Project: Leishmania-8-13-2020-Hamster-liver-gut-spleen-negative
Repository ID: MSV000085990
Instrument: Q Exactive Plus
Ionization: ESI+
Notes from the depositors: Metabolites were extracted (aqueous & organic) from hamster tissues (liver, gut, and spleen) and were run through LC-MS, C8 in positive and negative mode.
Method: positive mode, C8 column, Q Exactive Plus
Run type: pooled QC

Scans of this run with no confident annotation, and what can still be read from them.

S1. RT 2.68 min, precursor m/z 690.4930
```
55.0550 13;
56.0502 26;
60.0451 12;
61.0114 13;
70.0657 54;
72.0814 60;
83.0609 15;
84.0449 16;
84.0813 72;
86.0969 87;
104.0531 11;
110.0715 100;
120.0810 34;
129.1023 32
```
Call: By mass alone: 120.0810 C8H10N+, 110.0715 C5H8N3+, 86.0969 C5H12N+, 84.0813 C5H10N+, 84.0449 C4H6NO+, 83.0609 C4H7N2+, 72.0814 C4H10N+, 70.0657 C4H8N+, 60.0451 C2H6NO+, 56.0502 C3H6N+, 55.0550 C4H7+. No formula scored well. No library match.

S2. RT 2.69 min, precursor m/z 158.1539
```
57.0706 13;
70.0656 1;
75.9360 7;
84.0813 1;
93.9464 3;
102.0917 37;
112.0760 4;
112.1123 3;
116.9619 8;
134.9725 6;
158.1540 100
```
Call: C9H20NO+; most likely C9H19NO as [M+H]+. No structure assigned. (p = 0.81).
Peak assignments: 158.1540 = precursor; 112.1123 = C7H14N+ (C2H6O lost); 102.0917 = C5H12NO+ (C4H8 lost); 57.0706 = C4H9+ (C5H11NO lost)

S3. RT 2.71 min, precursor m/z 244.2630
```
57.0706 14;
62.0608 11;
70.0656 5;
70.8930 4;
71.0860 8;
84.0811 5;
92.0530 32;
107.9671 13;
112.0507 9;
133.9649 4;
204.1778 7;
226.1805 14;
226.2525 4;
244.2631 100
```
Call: Best ion formula, uncertain: C15H34NO+.

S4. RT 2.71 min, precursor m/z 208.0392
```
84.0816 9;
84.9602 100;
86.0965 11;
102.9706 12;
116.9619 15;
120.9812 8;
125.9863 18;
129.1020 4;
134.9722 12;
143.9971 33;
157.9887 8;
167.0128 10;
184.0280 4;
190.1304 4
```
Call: Reads as calcium adduct ion (CaC7H10N3O2+). (p = 0.80)

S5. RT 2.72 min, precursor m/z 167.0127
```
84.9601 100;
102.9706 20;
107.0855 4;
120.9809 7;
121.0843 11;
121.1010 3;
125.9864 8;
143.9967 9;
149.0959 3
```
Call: Likely inorganic or metal-containing ion. (p = 0.80)

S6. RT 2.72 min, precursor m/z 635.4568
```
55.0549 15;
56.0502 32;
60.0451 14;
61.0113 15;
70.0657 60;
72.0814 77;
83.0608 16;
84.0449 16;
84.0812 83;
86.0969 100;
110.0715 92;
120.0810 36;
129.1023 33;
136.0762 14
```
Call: By mass alone: 136.0762 C8H10NO+, 120.0810 C8H10N+, 110.0715 C5H8N3+, 86.0969 C5H12N+, 84.0812 C5H10N+, 84.0449 C4H6NO+, 83.0608 C4H7N2+, 72.0814 C4H10N+, 70.0657 C4H8N+, 60.0451 C2H6NO+, 56.0502 C3H6N+, 55.0549 C4H7+. No formula scored well. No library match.

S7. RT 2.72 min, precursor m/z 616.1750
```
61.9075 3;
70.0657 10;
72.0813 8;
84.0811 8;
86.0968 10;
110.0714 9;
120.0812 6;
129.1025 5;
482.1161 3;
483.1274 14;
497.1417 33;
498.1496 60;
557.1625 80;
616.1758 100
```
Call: By mass alone: 129.1025 C6H13N2O+, 120.0812 C8H10N+, 110.0714 C5H8N3+, 86.0968 C5H12N+, 84.0811 C5H10N+, 72.0813 C4H10N+, 70.0657 C4H8N+. No formula scored well. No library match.

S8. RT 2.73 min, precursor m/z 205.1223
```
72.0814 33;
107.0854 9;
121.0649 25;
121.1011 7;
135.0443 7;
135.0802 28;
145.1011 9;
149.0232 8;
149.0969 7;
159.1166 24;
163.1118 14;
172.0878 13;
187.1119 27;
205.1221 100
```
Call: Neutral losses: H2O to 187.1119, C2H2O to 163.1118, CH2O2 to 159.1166, C2H4O2 to 145.1011. By mass alone: 159.1166 C12H15+, 149.0969 C10H13O+, 145.1011 C11H13+, 121.1011 C9H13+, 107.0854 C8H11+, 72.0814 C4H10N+. No formula scored well. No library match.

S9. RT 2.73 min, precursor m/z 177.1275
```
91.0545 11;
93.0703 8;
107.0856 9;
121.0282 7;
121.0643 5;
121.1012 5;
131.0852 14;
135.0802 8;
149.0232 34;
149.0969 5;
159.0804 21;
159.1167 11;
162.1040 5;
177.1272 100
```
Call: Composition C12H17O+; not identified further. (p = 1.00).
Peak assignments: 177.1272 = precursor; 162.1040 = C11H14O+•; 159.1167 = C12H15+ (H2O lost); 149.0969 = C10H13O+ (C2H4 lost); 135.0802 = C9H11O+ (C3H6 lost); 131.0852 = C10H11+ (C2H6O lost); 121.1012 = C9H13+ (C3H4O lost); 121.0643 = C8H9O+ (C4H8 lost); 107.0856 = C8H11+ (C4H6O lost); 93.0703 = C7H9+ (C5H8O lost); 91.0545 = C7H7+ (C5H10O lost)

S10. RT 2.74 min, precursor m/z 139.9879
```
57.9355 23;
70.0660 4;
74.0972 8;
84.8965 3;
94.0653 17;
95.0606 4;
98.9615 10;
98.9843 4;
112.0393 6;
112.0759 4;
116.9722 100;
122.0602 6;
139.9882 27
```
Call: No formula scored well. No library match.

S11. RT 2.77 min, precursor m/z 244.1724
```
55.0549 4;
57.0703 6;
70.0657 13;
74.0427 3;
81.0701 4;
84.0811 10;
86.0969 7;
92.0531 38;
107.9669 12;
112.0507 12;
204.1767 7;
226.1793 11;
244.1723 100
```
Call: By mass alone: 86.0969 C5H12N+, 84.0811 C5H10N+, 81.0701 C6H9+, 70.0657 C4H8N+, 57.0703 C4H9+, 55.0549 C4H7+. No formula scored well. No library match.

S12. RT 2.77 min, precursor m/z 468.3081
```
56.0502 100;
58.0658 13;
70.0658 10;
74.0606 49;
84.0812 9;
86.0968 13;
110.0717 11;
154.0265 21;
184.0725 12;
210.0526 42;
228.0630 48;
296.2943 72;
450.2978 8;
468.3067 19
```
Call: Best ion formula, uncertain: C22H47NO7P+. This spectrum alone may not be enough to confirm it. (p = 0.52).
Peak assignments: 468.3067 = precursor; 450.2978 = C22H45NO6P+ (H2O lost); 296.2943 = C19H38NO+ (C3H9O6P lost); 228.0630 = C6H15NO6P+; 210.0526 = C6H13NO5P+; 154.0265 = C3H9NO4P+; 86.0968 = C5H12N+; 84.0812 = C5H10N+; 74.0606 = C3H8NO+; 70.0658 = C4H8N+; 58.0658 = C3H8N+; 56.0502 = C3H6N+

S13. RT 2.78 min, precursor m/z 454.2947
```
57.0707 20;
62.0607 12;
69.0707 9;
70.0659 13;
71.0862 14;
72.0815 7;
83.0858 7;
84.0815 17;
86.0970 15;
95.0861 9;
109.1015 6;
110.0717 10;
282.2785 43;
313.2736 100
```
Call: By mass alone: 110.0717 C5H8N3+, 109.1015 C8H13+, 95.0861 C7H11+, 86.0970 C5H12N+, 84.0815 C5H10N+, 83.0858 C6H11+, 72.0815 C4H10N+, 71.0862 C5H11+, 70.0659 C4H8N+, 69.0707 C5H9+, 62.0607 C2H8NO+, 57.0707 C4H9+. No formula scored well. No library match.

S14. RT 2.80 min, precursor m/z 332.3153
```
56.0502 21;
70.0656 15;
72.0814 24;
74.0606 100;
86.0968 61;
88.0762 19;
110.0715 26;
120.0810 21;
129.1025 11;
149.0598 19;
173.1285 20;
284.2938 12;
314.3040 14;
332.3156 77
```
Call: Best ion formula, uncertain: C19H42NO3+. (p = 0.60).
Peak assignments: 332.3156 = precursor; 88.0762 = C4H10NO+; 86.0968 = C5H12N+; 74.0606 = C3H8NO+; 72.0814 = C4H10N+; 70.0656 = C4H8N+; 56.0502 = C3H6N+

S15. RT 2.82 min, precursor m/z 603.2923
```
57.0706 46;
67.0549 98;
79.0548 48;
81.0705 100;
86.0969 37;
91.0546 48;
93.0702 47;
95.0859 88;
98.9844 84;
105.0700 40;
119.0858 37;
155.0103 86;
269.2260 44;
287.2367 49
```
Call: By mass alone: 119.0858 C9H11+, 105.0700 C8H9+, 95.0859 C7H11+, 93.0702 C7H9+, 91.0546 C7H7+, 86.0969 C5H12N+, 81.0705 C6H9+, 79.0548 C6H7+, 67.0549 C5H7+, 57.0706 C4H9+. No formula scored well. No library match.
